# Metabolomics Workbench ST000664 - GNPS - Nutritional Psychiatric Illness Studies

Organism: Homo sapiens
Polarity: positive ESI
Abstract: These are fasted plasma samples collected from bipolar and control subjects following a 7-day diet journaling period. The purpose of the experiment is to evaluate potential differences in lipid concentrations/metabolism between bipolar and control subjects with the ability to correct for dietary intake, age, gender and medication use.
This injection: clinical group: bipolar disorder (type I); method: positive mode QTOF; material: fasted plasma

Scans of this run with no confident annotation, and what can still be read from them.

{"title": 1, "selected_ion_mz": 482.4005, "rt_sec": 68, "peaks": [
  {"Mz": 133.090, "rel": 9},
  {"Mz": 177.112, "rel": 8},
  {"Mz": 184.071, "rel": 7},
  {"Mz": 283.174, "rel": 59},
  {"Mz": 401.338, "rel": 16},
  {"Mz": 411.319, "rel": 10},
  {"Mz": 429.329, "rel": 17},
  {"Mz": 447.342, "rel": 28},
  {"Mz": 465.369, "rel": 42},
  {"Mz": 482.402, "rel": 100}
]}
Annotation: The ion is C25H56NO7+. A better scan would help confirm this.

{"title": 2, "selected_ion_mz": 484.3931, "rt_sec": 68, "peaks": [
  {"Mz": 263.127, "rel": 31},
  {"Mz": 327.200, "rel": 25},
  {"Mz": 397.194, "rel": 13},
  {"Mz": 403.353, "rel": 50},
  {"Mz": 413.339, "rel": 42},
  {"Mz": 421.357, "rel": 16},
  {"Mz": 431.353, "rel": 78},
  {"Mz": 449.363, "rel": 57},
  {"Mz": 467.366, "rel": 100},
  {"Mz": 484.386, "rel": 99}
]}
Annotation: Mass differences fit NH3 to 467.366.

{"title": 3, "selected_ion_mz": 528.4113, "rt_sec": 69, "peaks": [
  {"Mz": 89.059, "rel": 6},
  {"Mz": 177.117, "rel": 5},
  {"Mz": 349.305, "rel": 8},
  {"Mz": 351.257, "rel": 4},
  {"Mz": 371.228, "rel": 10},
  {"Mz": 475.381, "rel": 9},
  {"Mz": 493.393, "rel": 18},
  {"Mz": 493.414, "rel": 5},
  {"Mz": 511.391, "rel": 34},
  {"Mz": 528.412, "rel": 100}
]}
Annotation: Best ion formula, uncertain: C26H58NO9+. A better scan would help confirm this.
